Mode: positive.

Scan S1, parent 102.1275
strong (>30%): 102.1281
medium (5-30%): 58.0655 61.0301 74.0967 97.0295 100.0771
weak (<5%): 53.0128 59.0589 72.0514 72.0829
Composition C6H16N+; not identified further. A better scan would help confirm this. Retention time: 20.9 min.

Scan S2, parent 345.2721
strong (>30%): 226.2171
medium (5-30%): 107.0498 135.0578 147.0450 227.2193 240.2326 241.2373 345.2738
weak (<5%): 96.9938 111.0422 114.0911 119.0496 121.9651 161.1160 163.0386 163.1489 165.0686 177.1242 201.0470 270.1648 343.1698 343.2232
Ion C18H37N2O4+, likely [M+H]+ of C18H36N2O4; structure open. A better scan would help confirm this. Estimated probability 0.72. Retention time: 20.9 min.
Possible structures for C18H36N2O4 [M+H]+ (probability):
  CCCCCCCCCCCC(=O)NCCN(CCO)CC(=O)O (35%)
  CCCCCCCCCCCC(=O)N(CCO)CCNCC(=O)O (3%)
  other (62%)
Peak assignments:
  107.0498: C7H7O+
  147.0450: C9H7O2+
  226.2171: C14H28NO+
  240.2326: C15H30NO+
  345.2738: C18H37N2O4+ precursor

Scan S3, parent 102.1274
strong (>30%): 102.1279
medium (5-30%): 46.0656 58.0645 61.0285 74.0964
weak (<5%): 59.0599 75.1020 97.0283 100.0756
Tentatively Triethylamine, CCN(CC)CC (C6H15N, [M+H]+). Likely class: Organonitrogen compounds. Estimated probability 0.69. Retention time: 20.8 min.
Possible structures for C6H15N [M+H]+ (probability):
  Triethylamine, CCN(CC)CC (69%)
  other (31%)
Peak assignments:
  46.0656: C2H8N+
  58.0645: C3H8N+
  74.0964: C4H12N+
  102.1279: C6H16N+ precursor

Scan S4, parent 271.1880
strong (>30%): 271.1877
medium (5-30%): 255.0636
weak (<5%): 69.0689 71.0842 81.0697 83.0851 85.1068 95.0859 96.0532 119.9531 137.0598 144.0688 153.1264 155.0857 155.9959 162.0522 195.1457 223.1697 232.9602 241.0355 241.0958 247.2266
Small ions: 83.0851 C6H11+. No formula scored well. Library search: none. Retention time: 20.8 min.

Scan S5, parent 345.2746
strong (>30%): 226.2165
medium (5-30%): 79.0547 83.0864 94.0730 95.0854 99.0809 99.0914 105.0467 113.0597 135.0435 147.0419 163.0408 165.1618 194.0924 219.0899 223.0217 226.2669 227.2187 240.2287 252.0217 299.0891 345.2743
Ion C18H37N2O4+, likely [M+H]+ of C18H36N2O4; structure open. A better scan would help confirm this. Estimated probability 0.72. Retention time: 21.0 min.
Possible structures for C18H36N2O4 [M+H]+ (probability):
  CCCCCCCCCCCC(=O)NCCN(CCO)CC(=O)O (35%)
  CCCCCCCCCCCC(=O)N(CCO)CCNCC(=O)O (3%)
  other (62%)
Peak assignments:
  79.0547: C6H7+
  83.0864: C6H11+
  95.0854: C7H11+
  99.0809: C6H11O+
  99.0914: C5H11N2+
  113.0597: C6H9O2+
  135.0435: C8H7O2+
  226.2165: C14H28NO+
  345.2743: C18H37N2O4+ precursor

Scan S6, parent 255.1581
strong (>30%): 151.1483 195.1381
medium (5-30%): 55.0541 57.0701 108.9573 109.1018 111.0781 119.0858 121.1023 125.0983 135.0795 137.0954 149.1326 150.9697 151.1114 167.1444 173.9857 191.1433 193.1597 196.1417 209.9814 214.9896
Ion C14H23O4+, likely [M+H]+ of C14H22O4; structure open. Estimated probability 0.83. Retention time: 20.9 min.
Peak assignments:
  55.0541: C4H7+
  57.0701: C4H9+
  109.1018: C8H13+
  119.0858: C9H11+
  137.0954: C9H13O+
  149.1326: C11H17+
  151.1114: C10H15O+
  151.1483: C11H19+
  191.1433: C13H19O+
  193.1597: C13H21O+
  195.1381: C12H19O2+

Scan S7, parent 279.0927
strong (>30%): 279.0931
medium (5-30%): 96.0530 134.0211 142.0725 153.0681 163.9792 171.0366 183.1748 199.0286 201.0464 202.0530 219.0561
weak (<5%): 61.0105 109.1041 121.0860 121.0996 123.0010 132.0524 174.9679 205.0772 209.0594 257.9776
Ion formula probably C18H16OP+. Retention time: 21.0 min.

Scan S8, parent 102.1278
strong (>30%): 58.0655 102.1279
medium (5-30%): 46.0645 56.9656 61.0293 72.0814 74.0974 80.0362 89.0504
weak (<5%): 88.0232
Tentatively Triethylamine, CCN(CC)CC (C6H15N, [M+H]+). Likely class: Organonitrogen compounds. A better scan would help confirm this. Estimated probability 0.63. Retention time: 20.9 min.
Possible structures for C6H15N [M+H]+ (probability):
  Triethylamine, CCN(CC)CC (63%)
  other (37%)
Peak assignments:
  46.0645: C2H8N+
  58.0655: C3H8N+
  72.0814: C4H10N+
  74.0974: C4H12N+
  102.1279: C6H16N+ precursor

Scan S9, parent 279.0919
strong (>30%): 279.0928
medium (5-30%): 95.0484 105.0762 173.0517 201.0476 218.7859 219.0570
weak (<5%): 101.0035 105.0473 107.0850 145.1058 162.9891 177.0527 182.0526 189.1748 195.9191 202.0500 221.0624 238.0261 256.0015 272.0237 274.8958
Ion formula probably C18H16OP+. Retention time: 20.8 min.

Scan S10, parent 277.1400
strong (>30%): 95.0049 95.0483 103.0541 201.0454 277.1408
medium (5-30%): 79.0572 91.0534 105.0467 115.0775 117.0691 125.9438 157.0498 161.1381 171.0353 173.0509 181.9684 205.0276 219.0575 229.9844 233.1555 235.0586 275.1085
Composition C14H22NaO4+; not identified further. This ion alone may not settle the call. Much of the strong signal is not assigned to this ion. Retention time: 20.9 min.

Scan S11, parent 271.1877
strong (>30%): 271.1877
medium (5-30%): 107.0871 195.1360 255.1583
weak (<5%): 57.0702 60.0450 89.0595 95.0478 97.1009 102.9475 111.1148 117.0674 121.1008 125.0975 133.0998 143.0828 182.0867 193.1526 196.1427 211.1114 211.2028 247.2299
Small ions: 89.0595 C4H9O2+, 57.0702 C4H9+. Often a marker: 89.0595 (polyethylene glycol unit); isomers are possible. No formula scored well. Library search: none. Retention time: 21.0 min.

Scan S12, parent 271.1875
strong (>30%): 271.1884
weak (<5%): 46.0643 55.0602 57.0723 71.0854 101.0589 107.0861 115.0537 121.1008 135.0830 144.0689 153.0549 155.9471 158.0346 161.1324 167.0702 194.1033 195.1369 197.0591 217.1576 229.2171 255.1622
Mass differences fit 3 H2O to 217.1576. Small ions: 71.0854 C5H11+. No formula scored well. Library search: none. Retention time: 21.0 min.

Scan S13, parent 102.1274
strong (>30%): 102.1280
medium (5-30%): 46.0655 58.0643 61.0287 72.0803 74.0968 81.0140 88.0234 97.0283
Composition C6H16N+; not identified further. Likely class: Organonitrogen compounds. Estimated probability 1.00. Retention time: 21.0 min.
Peak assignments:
  46.0655: C2H8N+
  58.0643: C3H8N+
  72.0803: C4H10N+
  74.0968: C4H12N+
  102.1280: C6H16N+ precursor

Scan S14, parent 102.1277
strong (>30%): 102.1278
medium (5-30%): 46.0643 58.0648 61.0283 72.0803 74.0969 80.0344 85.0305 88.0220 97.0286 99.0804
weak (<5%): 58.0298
Ion formula probably C6H16N+. This spectrum alone may not be enough to confirm it. Retention time: 21.1 min.

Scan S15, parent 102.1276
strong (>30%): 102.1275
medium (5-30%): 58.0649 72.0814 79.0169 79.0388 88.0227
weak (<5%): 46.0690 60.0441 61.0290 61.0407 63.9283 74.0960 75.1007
Composition C6H16N+; not identified further. A better scan would help confirm this. Retention time: 20.9 min.

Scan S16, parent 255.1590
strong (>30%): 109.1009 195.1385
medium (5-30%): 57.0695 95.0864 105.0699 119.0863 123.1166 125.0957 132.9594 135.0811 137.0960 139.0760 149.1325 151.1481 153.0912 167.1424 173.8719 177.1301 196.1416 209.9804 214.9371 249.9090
Ion formula probably C14H23O4+. Estimated probability 0.54. Retention time: 20.9 min.
Peak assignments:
  57.0695: C4H9+
  95.0864: C7H11+
  105.0699: C8H9+
  109.1009: C8H13+
  119.0863: C9H11+
  123.1166: C9H15+
  125.0957: C8H13O+
  135.0811: C9H11O+
  137.0960: C9H13O+
  139.0760: C8H11O2+
  149.1325: C11H17+
  151.1481: C11H19+
  153.0912: C9H13O2+
  167.1424: C11H19O+
  195.1385: C12H19O2+

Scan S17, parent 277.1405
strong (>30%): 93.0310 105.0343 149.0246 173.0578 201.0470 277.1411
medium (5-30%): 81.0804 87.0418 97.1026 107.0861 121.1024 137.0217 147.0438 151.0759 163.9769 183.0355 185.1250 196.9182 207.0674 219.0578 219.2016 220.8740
Composition C14H22NaO4+; not identified further. This ion alone may not settle the call. Retention time: 20.9 min.

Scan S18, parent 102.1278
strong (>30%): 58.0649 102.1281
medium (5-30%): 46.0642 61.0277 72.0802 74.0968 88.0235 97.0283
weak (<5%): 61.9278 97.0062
[M+H]+ of C6H15N, probably Triethylamine, CCN(CC)CC. Likely class: Organonitrogen compounds. Estimated probability 0.71. Retention time: 20.7 min.
Possible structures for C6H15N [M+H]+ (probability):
  Triethylamine, CCN(CC)CC (71%)
  other (29%)
Peak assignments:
  46.0642: C2H8N+
  58.0649: C3H8N+
  72.0802: C4H10N+
  74.0968: C4H12N+
  102.1281: C6H16N+ precursor

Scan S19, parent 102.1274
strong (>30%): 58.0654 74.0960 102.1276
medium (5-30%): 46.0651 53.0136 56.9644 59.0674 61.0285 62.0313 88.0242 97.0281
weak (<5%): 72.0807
[M+H]+ of C6H15N, probably Triethylamine, CCN(CC)CC. Likely class: Organonitrogen compounds. Estimated probability 0.71. Retention time: 20.9 min.
Possible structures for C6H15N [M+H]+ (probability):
  Triethylamine, CCN(CC)CC (71%)
  other (29%)
Peak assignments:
  46.0651: C2H8N+
  58.0654: C3H8N+
  72.0807: C4H10N+
  74.0960: C4H12N+
  102.1276: C6H16N+ precursor

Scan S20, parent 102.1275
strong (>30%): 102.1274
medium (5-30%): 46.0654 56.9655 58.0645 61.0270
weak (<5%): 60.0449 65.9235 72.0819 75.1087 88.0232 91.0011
Ion C6H16N+, likely [M+H]+ of C6H15N; structure open. Retention time: 20.7 min.

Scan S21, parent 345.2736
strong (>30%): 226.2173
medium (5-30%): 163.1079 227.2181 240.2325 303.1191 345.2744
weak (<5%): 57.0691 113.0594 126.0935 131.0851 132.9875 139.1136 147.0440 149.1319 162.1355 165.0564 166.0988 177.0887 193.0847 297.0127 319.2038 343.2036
Ion C18H37N2O4+, likely [M+H]+ of C18H36N2O4; structure open. Estimated probability 0.78. Retention time: 20.9 min.
Possible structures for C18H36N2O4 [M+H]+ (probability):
  CCCCCCCCCCCC(=O)NCCN(CCO)CC(=O)O (49%)
  CCCCCCCCCCCC(=O)N(CCO)CCNCC(=O)O (4%)
  other (47%)
Peak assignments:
  57.0691: C4H9+
  131.0851: C10H11+
  163.1079: C6H15N2O3+
  226.2173: C14H28NO+
  240.2325: C15H30NO+
  345.2744: C18H37N2O4+ precursor

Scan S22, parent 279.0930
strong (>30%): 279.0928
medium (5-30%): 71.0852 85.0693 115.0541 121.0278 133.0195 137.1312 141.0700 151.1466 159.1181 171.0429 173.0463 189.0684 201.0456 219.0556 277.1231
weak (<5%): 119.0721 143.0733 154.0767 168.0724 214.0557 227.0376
Ion formula probably C18H16OP+. Retention time: 20.8 min.

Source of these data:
Organism: Stereospermum acuminatissimum
Study design: Dereplication of iridoid-type compounds in an extract of Stereospermum acuminatissimum using GNPS molecular networking.
Title: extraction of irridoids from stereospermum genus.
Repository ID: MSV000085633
